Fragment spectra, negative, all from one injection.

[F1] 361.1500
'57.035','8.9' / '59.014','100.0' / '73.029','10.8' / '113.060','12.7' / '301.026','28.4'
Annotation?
The ion is C16H25O9-. A better scan would help confirm this. (p = 0.90) The spectrum may be mixed. RT = 1.4 min Collision energy 30.
Peak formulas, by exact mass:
  113.060 C6H9O2-
  73.029 C3H5O2-
  59.014 C2H3O2-
  57.035 C3H5O-

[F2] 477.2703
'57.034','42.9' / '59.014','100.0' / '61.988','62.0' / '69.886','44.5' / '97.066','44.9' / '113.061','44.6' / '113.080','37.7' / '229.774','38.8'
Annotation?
Tentative composition C23H41O10-. This ion alone may not settle the call. (p = 0.59) The spectrum may be mixed. RT = 1.4 min Collision energy 30.
Peak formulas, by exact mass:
  113.061 C6H9O2-
  97.066 C6H9O-
  59.014 C2H3O2-
  57.034 C3H5O-

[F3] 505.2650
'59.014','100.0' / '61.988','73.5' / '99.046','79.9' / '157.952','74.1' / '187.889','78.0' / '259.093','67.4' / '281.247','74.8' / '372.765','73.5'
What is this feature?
Tentative composition C24H41O11-. Much of the strong signal is not assigned to this ion. The spectrum may be mixed. RT = 1.4 min Collision energy 30.

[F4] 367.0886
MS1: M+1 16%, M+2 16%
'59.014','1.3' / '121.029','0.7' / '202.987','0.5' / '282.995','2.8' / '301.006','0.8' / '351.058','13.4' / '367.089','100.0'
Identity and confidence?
Reads as metal adduct ion. (p = 0.60). RT = 1.5 min Collision energy 30.

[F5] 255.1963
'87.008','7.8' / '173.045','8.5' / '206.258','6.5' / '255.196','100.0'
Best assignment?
The ion is C15H27O3-. The spectrum may be mixed. RT = 1.5 min Collision energy 30.

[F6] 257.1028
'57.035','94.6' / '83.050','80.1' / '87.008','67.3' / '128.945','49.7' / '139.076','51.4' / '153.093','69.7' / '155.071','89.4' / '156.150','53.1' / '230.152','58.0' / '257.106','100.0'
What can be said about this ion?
Tentative composition C12H17O6-. (p = 0.79) The spectrum may be mixed. RT = 1.5 min Collision energy 30.
Peak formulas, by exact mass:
  155.071 C8H11O3-
  153.093 C9H13O2-
  139.076 C8H11O2-
  87.008 C3H3O3-
  83.050 C5H7O-
  57.035 C3H5O-

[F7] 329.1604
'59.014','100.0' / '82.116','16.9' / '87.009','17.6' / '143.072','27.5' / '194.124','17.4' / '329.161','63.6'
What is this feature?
Tentative composition C16H25O7-. (p = 0.85) The spectrum may be mixed. RT = 1.5 min Collision energy 30.
Peak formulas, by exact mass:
  329.161 precursor
  143.072 C7H11O3-
  87.009 C3H3O3-
  59.014 C2H3O2-

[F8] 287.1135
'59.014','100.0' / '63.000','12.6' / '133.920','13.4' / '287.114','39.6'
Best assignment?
Tentative composition C13H19O7-. (p = 0.72) The spectrum may be mixed. RT = 1.5 min Collision energy 30.
Peak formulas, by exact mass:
  287.114 precursor
  59.014 C2H3O2-

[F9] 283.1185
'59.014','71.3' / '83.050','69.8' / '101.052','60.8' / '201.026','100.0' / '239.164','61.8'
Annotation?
Tentative composition C14H19O6-. The spectrum may be mixed. RT = 1.5 min Collision energy 30.

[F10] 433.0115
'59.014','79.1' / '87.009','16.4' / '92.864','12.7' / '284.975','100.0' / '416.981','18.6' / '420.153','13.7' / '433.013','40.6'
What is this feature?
No confident formula. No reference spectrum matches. The spectrum may be mixed. RT = 1.5 min Collision energy 30.

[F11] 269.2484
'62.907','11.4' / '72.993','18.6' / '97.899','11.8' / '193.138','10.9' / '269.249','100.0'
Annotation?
Tentative composition C17H33O2-. The spectrum may be mixed. RT = 1.5 min Collision energy 30.

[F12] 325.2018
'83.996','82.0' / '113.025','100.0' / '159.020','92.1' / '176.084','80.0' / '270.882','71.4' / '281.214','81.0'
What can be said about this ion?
The ion is C18H29O5-. This ion alone may not settle the call. The spectrum may be mixed. RT = 1.5 min Collision energy 30.

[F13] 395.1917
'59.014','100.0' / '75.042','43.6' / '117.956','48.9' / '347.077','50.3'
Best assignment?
Tentative composition C17H31O10-. This ion alone may not settle the call. The spectrum may be mixed. RT = 1.5 min Collision energy 30.

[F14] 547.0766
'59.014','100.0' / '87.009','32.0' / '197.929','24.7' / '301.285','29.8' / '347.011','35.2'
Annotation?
No confident formula. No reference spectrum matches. The spectrum may be mixed. RT = 1.5 min Collision energy 30.

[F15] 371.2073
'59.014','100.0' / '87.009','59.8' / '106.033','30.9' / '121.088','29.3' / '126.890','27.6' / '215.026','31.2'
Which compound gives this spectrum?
Tentative composition C19H31O7-. (p = 0.82) The spectrum may be mixed. RT = 1.5 min Collision energy 30.
Peak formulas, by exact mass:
  121.088 C5H13O3-
  87.009 C3H3O3-
  59.014 C2H3O2-

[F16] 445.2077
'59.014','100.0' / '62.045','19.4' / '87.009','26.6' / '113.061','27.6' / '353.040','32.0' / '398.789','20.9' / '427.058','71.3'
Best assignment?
Tentative composition C21H33O10-. This ion alone may not settle the call. (p = 0.88) The spectrum may be mixed. RT = 1.5 min Collision energy 30.
Peak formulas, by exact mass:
  113.061 C6H9O2-
  87.009 C3H3O3-
  59.014 C2H3O2-

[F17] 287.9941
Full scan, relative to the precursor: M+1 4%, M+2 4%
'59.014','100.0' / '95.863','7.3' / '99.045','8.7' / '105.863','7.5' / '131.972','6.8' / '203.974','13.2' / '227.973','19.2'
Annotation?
Precursor loses C2H4O2 to 227.973. Candidate ion formulas, none certain: C8H8N3O5P2-, score 0.53; C6H11NO8PS-, score 0.31. The first would be C8H9N3O5P2 as [M-H]-. Under C8H8N3O5P2-: peaks explained: 227.973 C6H4N3O3P2-, 203.974 C4H4N3O3P2-, 99.045 C5H7O2-, 59.014 C2H3O2-. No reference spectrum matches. RT = 1.5 min Collision energy 30.

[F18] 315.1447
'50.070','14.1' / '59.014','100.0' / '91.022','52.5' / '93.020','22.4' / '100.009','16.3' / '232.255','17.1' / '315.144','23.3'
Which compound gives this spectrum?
Tentative composition C15H23O7-. A better scan would help confirm this. (p = 0.84) The spectrum may be mixed. RT = 1.5 min Collision energy 30.
Peak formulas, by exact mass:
  315.144 precursor
  93.020 C2H5O4-
  59.014 C2H3O2-

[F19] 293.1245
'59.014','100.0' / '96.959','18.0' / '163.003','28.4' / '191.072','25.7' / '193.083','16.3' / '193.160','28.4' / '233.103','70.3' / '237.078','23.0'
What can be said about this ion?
Tentative composition C12H21O8-. This ion alone may not settle the call. (p = 0.74) The spectrum may be mixed. RT = 1.5 min Collision energy 30.
Peak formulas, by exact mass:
  233.103 C10H17O6- (loss of C2H4O2)
  191.072 C11H11O3-
  59.014 C2H3O2-

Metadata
Sample origin: Caenorhabditis elegans
Mass spectrometer: Thermo Orbitrap ID-X Tribrid
Material: whole worms (day 1 adults)
Time: day 1 adult
Method: negative mode lipidomics, C18
Genotype: osm-8(dr170) mutant
Medium: NGM plates with OP50, 51 mM NaCl
Run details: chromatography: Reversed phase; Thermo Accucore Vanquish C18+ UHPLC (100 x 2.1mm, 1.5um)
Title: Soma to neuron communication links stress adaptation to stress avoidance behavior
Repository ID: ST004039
